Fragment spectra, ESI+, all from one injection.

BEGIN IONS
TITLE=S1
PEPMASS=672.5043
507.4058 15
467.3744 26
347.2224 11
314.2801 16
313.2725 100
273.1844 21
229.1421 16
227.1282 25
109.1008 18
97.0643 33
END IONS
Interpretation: C37H70NO9+; most likely C37H66O9 as [M+NH4]+. No structure assigned. Eluted at 13.7 min.
Peak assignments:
- m/z 97.0643 C6H9O+
- m/z 109.1008 C8H13+
- m/z 227.1282 C12H19O4+
- m/z 229.1421 C12H21O4+
- m/z 273.1844 C18H25O2+
- m/z 313.2725 C19H37O3+
- m/z 347.2224 C21H31O4+
- m/z 467.3744 C28H51O5+
- m/z 507.4058 C31H55O5+

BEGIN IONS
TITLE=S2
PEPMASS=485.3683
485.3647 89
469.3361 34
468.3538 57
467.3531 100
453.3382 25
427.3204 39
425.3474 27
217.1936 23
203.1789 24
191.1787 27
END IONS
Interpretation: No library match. No confident formula. Precursor loses CH4O to 453.3382. Eluted at 13.2 min.

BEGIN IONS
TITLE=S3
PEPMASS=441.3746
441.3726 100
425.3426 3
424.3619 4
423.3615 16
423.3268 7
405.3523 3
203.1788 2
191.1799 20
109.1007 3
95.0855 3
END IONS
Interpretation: C30H49O2+; most likely C30H48O2 as [M+H]+. No structure assigned. Class: Prenol lipids. Eluted at 13.2 min.
Peak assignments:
- m/z 95.0855 C7H11+
- m/z 109.1007 C8H13+
- m/z 405.3523 C30H45+ (loss of 2 H2O)
- m/z 423.3615 C30H47O+ (loss of H2O)
- m/z 425.3426 C29H45O2+ (loss of CH4)
- m/z 441.3726 C30H49O2+ (precursor)

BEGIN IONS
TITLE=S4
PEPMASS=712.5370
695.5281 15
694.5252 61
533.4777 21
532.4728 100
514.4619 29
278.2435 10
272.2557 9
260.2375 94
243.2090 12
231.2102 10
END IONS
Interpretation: A weak lead: HexCer 34:3;O3, C40H73NO9, [M+H]+. Eluted at 13.7 min.
Peak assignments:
- m/z 231.2102 C17H27+
- m/z 260.2375 C18H30N+
- m/z 514.4619 C34H60NO2+
- m/z 532.4728 C34H62NO3+
- m/z 694.5252 C40H72NO8+ (loss of H2O)

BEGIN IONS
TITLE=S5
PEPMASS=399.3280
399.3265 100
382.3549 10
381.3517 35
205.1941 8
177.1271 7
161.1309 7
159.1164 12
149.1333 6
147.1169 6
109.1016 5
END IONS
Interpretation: Ion formula probably C27H43O2+. Eluted at 13.8 min.
Peak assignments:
- m/z 109.1016 C8H13+
- m/z 147.1169 C11H15+
- m/z 159.1164 C12H15+
- m/z 177.1271 C12H17O+
- m/z 205.1941 C15H25+
- m/z 399.3265 C27H43O2+ (precursor)

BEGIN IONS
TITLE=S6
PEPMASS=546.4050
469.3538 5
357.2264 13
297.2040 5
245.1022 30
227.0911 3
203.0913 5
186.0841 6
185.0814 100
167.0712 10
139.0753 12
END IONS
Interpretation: C29H56NO8+; most likely C29H52O8 as [M+NH4]+. No structure assigned. Eluted at 13.5 min.
Peak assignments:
- m/z 139.0753 C8H11O2+
- m/z 167.0712 C9H11O3+
- m/z 185.0814 C9H13O4+
- m/z 203.0913 C9H15O5+
- m/z 245.1022 C11H17O6+
- m/z 357.2264 C19H33O6+
- m/z 469.3538 C27H49O6+ (loss of C2H7NO2)

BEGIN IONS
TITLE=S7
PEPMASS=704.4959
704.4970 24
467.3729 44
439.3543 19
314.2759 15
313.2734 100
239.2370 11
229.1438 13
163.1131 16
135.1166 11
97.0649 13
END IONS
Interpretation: Ion formula probably C37H70NO11+. Eluted at 13.7 min.
Peak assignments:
- m/z 97.0649 C6H9O+
- m/z 229.1438 C12H21O4+
- m/z 239.2370 C16H31O+
- m/z 313.2734 C19H37O3+
- m/z 467.3729 C28H51O5+
- m/z 704.4970 C37H70NO11+ (precursor)

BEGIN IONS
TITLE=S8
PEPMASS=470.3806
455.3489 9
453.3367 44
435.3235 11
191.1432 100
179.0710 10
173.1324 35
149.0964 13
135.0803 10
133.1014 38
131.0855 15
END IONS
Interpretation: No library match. No confident formula. Low-mass fragments fit 173.1324 C13H17+, 149.0964 C10H13O+, 131.0855 C10H11+. Eluted at 13.3 min.

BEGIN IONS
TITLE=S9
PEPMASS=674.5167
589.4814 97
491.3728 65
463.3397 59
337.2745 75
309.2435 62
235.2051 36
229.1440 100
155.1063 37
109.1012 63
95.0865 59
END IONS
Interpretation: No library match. No confident formula. Low-mass fragments fit 109.1012 C8H13+. Eluted at 13.5 min.

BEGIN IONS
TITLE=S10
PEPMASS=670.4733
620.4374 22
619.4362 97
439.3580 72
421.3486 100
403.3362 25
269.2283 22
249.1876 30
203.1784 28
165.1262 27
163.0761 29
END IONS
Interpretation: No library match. No confident formula. Eluted at 13.5 min.

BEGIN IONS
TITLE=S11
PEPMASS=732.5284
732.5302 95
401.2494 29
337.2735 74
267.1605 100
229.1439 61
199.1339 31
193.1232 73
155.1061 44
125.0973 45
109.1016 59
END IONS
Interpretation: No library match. Tentative formulas, best first: C39H74NO11+, score 0.54. Under C39H74NO11+: peaks explained: 401.2494 C28H33O2+, 337.2735 C21H37O3+, 267.1605 C15H23O4+, 229.1439 C12H21O4+, 199.1339 C11H19O3+, 193.1232 C12H17O2+, 155.1061 C9H15O2+, 109.1016 C8H13+. Eluted at 13.2 min.

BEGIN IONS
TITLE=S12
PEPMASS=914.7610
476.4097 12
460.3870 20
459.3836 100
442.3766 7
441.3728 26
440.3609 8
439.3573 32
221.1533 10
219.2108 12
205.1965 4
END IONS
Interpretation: Ion formula probably C53H105NO8P+. Eluted at 13.7 min.
Peak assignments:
- m/z 219.2108 C16H27+
- m/z 221.1533 C14H21O2+
- m/z 441.3728 C30H49O2+
- m/z 459.3836 C30H51O3+
- m/z 476.4097 C30H54NO3+

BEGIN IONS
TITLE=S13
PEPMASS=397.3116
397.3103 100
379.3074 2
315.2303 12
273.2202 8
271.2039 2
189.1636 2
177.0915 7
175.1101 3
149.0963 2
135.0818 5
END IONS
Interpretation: Tentatively delta-Tocotrienol, CC(C)=CCCC(C)=CCCC(C)=CCCC1(C)CCc2cc(O)cc(C)c2O1 (C27H40O2, [M+H]+). Eluted at 13.3 min.
Peak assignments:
- m/z 149.0963 C10H13O+
- m/z 177.0915 C11H13O2+
- m/z 271.2039 C19H27O+
- m/z 273.2202 C19H29O+
- m/z 315.2303 C21H31O2+ (loss of C6H10)
- m/z 397.3103 C27H41O2+ (precursor)
Possible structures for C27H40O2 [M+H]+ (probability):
- delta-Tocotrienol, CC(C)=CCCC(C)=CCCC(C)=CCCC1(C)CCc2cc(O)cc(C)c2O1, p=0.56
- CC(C)=CCCC(C)=CCCC(C)=CCC1(C)CCc2c(C)c(O)cc(C)c2O1, p=0.09
- CC(C)=CCCC(C)=CCCC(C)=CCCC1(C)CCc2c(ccc(O)c2C)O1, p=0.05
- not listed, p=0.30

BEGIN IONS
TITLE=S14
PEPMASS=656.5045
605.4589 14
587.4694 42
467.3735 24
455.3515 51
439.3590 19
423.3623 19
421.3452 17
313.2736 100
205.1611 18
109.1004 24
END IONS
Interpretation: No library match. No confident formula. Low-mass fragments fit 109.1004 C8H13+. Eluted at 13.9 min.

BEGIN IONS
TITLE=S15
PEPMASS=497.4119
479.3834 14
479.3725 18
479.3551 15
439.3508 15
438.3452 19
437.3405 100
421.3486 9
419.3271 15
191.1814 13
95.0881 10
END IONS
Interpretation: Ion formula C32H53N2O2+; adduct and structure open. Another ion of the same compound would help confirm this. Eluted at 13.7 min.

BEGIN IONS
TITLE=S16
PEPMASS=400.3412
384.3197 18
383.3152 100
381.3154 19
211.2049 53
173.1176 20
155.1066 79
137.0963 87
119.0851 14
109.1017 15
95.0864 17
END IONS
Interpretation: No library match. No confident formula. Low-mass fragments fit 173.1176 C9H17O3+, 137.0963 C9H13O+, 119.0851 C9H11+, 109.1017 C8H13+, 95.0864 C7H11+. Eluted at 13.2 min.

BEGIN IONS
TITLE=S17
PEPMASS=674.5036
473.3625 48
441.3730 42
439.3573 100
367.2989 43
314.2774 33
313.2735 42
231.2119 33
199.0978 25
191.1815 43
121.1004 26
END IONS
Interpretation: Ion formula probably C37H70NO9+. What was isolated is the M+2 isotope of that ion. Eluted at 13.8 min.

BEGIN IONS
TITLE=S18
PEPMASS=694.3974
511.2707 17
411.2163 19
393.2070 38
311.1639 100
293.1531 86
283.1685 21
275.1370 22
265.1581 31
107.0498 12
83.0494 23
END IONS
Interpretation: Ion formula probably C40H56NO9+. Eluted at 13.3 min.
Peak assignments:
- m/z 83.0494 C5H7O+
- m/z 107.0498 C7H7O+
- m/z 265.1581 C19H21O+
- m/z 283.1685 C19H23O2+
- m/z 293.1531 C20H21O2+
- m/z 311.1639 C20H23O3+
- m/z 393.2070 C25H29O4+
- m/z 411.2163 C25H31O5+
- m/z 511.2707 C30H39O7+

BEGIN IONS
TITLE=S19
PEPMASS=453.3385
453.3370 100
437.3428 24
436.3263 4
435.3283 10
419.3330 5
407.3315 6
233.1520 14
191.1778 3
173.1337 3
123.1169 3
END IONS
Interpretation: Ion formula C30H45O3+; adduct and structure open. Eluted at 13.6 min.

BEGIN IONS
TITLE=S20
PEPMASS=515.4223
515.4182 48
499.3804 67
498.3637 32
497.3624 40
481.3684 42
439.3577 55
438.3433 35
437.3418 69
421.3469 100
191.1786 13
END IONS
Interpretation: Ion formula probably C32H55N2O3+. Another ion of the same compound would help confirm this. Eluted at 13.5 min.
Peak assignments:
- m/z 421.3469 C30H45O+ (loss of C2H10N2O2)
- m/z 437.3418 C30H45O2+ (loss of C2H10N2O)
- m/z 439.3577 C30H47O2+ (loss of C2H8N2O)
- m/z 515.4182 C32H55N2O3+ (precursor)

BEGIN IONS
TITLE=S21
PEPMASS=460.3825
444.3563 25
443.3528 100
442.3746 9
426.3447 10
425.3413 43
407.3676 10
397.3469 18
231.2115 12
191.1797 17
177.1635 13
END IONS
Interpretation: C29H50NO3+; most likely C29H46O3 as [M+NH4]+. No structure assigned. Eluted at 13.4 min.
Peak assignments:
- m/z 177.1635 C13H21+
- m/z 231.2115 C17H27+
- m/z 397.3469 C28H45O+ (loss of CH5NO2)
- m/z 425.3413 C29H45O2+ (loss of H2O + NH3)
- m/z 443.3528 C29H47O3+ (loss of NH3)

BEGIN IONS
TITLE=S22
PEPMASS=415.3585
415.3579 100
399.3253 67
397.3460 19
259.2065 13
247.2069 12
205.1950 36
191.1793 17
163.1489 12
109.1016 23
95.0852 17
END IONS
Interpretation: Ion formula C28H47O2+; adduct and structure open. A better scan would help confirm this. Eluted at 13.9 min.
Peak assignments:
- m/z 95.0852 C7H11+
- m/z 109.1016 C8H13+
- m/z 205.1950 C15H25+
- m/z 247.2069 C17H27O+
- m/z 259.2065 C18H27O+
- m/z 397.3460 C28H45O+ (loss of H2O)
- m/z 399.3253 C27H43O2+ (loss of CH4)
- m/z 415.3579 C28H47O2+ (precursor)

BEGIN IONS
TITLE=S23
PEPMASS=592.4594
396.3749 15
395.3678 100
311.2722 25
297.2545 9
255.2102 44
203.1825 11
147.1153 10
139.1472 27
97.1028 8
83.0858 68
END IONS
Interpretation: Likely Stigmasterol glucoside, CCC(C=CC(C)C1CCC2C3CC=C4CC(OC5OC(CO)C(O)C(O)C5O)CCC4(C)C3CCC12C)C(C)C or a close isomer (C35H58O6, [M+NH4]+). Eluted at 13.3 min.
Peak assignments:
- m/z 83.0858 C6H11+
- m/z 139.1472 C10H19+
- m/z 255.2102 C19H27+
- m/z 311.2722 C23H35+
- m/z 395.3678 C29H47+
- m/z 396.3749 C29H48+•

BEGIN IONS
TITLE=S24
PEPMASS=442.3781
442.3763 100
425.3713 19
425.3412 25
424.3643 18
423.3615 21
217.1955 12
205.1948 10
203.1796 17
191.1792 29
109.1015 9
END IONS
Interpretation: Ion formula C30H49O2+; adduct and structure open. What was isolated is the M+1 isotope of that ion. Eluted at 13.5 min.

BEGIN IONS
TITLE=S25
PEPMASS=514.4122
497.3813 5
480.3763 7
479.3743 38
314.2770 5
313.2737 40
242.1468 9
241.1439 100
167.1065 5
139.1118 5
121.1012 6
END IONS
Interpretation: Ion formula probably C29H56NO6+. Eluted at 13.9 min.
Peak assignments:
- m/z 139.1118 C9H15O+
- m/z 167.1065 C10H15O2+
- m/z 241.1439 C13H21O4+
- m/z 313.2737 C19H37O3+
- m/z 479.3743 C29H51O5+ (loss of H2O + NH3)
- m/z 497.3813 C29H53O6+ (loss of NH3)

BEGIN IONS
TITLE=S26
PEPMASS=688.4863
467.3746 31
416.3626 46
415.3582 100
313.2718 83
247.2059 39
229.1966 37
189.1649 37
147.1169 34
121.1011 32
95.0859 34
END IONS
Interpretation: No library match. No confident formula. Low-mass fragments fit 147.1169 C11H15+, 95.0859 C7H11+. Eluted at 13.6 min.

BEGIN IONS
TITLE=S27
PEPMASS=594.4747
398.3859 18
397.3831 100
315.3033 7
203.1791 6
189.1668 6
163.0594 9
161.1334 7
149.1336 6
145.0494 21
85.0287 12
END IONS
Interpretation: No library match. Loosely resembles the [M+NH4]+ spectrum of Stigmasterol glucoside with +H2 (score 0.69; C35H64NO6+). No confident formula. Low-mass fragments fit 85.0287 C4H5O2+. Eluted at 13.5 min.

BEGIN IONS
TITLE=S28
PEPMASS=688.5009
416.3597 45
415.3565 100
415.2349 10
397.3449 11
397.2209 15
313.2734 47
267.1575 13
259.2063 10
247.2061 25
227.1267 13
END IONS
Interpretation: Ion formula C37H70NO10+; adduct and structure open. A better scan would help confirm this. Eluted at 13.8 min.

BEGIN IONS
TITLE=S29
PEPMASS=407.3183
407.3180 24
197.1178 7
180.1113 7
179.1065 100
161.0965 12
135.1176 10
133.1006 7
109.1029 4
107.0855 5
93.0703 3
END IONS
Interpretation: C25H43O4+; most likely C25H42O4 as [M+H]+. No structure assigned. Eluted at 13.8 min.
Peak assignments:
- m/z 107.0855 C8H11+
- m/z 161.0965 C11H13O+
- m/z 179.1065 C11H15O2+
- m/z 197.1178 C11H17O3+
- m/z 407.3180 C25H43O4+ (precursor)
Possible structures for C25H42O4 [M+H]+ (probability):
- CCCCCCCCCCCCCC(=O)OC1CC(C)(C)C2=CC(=O)OC2(C)C1 (in silico), p=0.13
- not listed, p=0.87

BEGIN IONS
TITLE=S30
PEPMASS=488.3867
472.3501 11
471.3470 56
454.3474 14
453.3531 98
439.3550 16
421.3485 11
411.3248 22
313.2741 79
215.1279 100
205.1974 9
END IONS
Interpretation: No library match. No confident formula. Eluted at 13.4 min.

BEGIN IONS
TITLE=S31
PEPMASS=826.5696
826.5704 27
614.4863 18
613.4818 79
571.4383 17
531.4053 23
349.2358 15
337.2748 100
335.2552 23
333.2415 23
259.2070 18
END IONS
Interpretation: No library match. No confident formula. Eluted at 13.4 min.

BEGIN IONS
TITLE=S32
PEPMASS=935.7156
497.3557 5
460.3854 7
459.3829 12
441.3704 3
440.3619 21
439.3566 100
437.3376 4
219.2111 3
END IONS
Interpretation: Ion formula probably C60H96NaO6+. Another ion of the same compound would help confirm this. Eluted at 13.7 min.
Peak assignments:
- m/z 437.3376 C28H46NaO2+

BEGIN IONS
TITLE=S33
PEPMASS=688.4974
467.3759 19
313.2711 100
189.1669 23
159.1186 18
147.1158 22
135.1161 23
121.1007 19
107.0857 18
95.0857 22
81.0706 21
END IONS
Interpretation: Ion formula probably C37H71NO8P+. Eluted at 13.3 min.
Peak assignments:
- m/z 81.0706 C6H9+
- m/z 95.0857 C7H11+
- m/z 107.0857 C8H11+
- m/z 467.3759 C28H51O5+

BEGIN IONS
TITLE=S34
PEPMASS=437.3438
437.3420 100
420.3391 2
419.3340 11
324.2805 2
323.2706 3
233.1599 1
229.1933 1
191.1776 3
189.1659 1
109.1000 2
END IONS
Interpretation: Ion formula probably C30H45O2+. Eluted at 13.3 min.

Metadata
Source given for the study: eudicotyledons
Mass spectrometer: Maxis II q-TOF
Study design: Untargeted LC-MS/MS profiling of various Euphorbia species and plant parts (stems, trunks, pools) with QC and solvent blank runs. The design compares species, with no intervention.
Preparation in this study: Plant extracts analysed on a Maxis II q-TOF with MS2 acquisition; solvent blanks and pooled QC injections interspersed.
Data set: Various plant parts
Tags: Euphorbia, LC-MS
MassIVE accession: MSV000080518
